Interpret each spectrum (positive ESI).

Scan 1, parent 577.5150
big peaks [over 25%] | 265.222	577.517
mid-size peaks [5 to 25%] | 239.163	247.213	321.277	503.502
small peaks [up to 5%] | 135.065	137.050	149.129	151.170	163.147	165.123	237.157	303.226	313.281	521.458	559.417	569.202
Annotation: Best ion formula, uncertain: C37H69O4+. A better scan would help confirm this. tR 3479 s.

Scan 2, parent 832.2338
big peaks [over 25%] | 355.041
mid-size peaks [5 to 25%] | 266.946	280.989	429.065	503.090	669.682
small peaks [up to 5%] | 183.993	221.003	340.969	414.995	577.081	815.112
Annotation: Likely siloxane background ion. A better scan would help confirm this. tR 3483 s.

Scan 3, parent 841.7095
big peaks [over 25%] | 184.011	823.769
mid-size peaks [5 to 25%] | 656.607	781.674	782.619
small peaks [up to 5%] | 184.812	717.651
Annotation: Best ion formula, uncertain: C49H98N2O6P+. A better scan would help confirm this. tR 3485 s.

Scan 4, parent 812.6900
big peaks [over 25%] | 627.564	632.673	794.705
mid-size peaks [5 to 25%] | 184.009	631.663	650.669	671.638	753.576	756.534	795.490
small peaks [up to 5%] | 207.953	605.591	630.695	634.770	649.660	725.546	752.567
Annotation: Best ion formula, uncertain: C48H94NO8+. tR 3485 s.

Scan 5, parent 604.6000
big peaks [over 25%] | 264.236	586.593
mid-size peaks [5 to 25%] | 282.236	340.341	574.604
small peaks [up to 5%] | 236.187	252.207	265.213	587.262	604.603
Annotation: Ion formula C40H78NO2+; adduct and structure open. A better scan would help confirm this. tR 3486 s.

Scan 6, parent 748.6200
big peaks [over 25%] | 184.014 [C7H7NO3P+]	364.235
mid-size peaks [5 to 25%] | 184.983 [C3H6O7P+]	385.243	607.572	730.533
small peaks [up to 5%] | 185.999	390.226	563.623
Annotation: Best ion formula, uncertain: C42H87NO7P+. Likely class: Glycerophospholipids. A better scan would help confirm this. tR 3487 s.

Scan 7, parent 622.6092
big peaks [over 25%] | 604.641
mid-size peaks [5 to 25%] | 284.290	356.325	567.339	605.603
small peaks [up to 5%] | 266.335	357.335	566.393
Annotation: Best ion formula, uncertain: C40H80NO3+. tR 3491 s.

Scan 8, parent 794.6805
big peaks [over 25%] | 264.215 [C13H30NO4+]	614.630	632.634
mid-size peaks [5 to 25%] | 184.007	616.662	653.579
small peaks [up to 5%] | 292.251	368.369	602.644	615.568	735.542
Annotation: Ion C48H92NO7+, likely [M+H-H2O]+ of C48H93NO8; structure open. Likely class: Sphingolipids. A better scan would help confirm this. tR 3492 s.

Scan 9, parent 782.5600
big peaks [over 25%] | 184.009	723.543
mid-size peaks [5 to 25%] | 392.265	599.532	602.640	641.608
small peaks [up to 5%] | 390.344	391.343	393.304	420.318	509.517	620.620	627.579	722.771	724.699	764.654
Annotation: Best ion formula, uncertain: C42H82NNaO8P+. A better scan would help confirm this. Some main peaks are unassigned, so the spectrum may be mixed. tR 3502 s.

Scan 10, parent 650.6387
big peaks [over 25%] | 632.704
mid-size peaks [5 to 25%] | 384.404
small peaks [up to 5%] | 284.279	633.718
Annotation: Ion formula C42H84NO3+; adduct and structure open. A better scan would help confirm this. Some main peaks are unassigned, so the spectrum may be mixed. tR 3503 s.

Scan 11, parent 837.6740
big peaks [over 25%] | 146.981 [C2H5NaO4P+]	184.072	654.611
mid-size peaks [5 to 25%] | 185.076	614.619
small peaks [up to 5%] | 124.999	392.386 [C26H50NO+]	778.606
Annotation: Probably SM 42:1;O2, C47H95N2O6P, as [M+Na]+. tR 3505 s.

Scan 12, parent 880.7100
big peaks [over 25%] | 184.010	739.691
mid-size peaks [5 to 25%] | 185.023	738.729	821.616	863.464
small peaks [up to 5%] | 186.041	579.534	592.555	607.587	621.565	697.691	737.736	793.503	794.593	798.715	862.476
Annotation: Best ion formula, uncertain: C52H99NO7P+. A better scan would help confirm this. tR 3509 s.

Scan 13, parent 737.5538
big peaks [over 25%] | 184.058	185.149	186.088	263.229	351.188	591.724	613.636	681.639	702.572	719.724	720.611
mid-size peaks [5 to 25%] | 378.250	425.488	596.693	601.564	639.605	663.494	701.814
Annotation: Best ion formula, uncertain: C42H78N2O6P+. A better scan would help confirm this. Some main peaks are unassigned, so the spectrum may be mixed. tR 3514 s.

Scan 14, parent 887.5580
big peaks [over 25%] | 282.975	627.562
mid-size peaks [5 to 25%] | 341.355	502.511	503.477 [C34H63O2+]	605.618 [C41H81O2+]	869.764
small peaks [up to 5%] | 343.203	603.335	628.656	645.644
Annotation: Ion C47H84O13P+, likely [M+H]+ of C47H83O13P; structure open. A better scan would help confirm this. tR 3537 s.

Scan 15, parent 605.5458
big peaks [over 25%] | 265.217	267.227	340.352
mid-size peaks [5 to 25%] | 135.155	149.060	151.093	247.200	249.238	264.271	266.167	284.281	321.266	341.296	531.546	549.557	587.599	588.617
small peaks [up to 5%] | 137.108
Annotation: Ion formula C39H73O4+; adduct and structure open. A better scan would help confirm this. tR 3547 s.

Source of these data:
Organism: Homo sapiens
Instrument: LTQ Orbitrap Velos
Study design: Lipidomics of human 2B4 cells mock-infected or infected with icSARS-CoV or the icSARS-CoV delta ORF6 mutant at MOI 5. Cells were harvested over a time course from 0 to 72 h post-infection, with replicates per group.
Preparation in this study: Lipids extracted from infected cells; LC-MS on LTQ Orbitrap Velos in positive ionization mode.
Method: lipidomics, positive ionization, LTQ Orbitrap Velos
Dose: MOI 5
Treatment: icSARS-CoV delta ORF6 mutant infection
Strain: 2B4
Material: cells
Time: 0 h post-infection
Data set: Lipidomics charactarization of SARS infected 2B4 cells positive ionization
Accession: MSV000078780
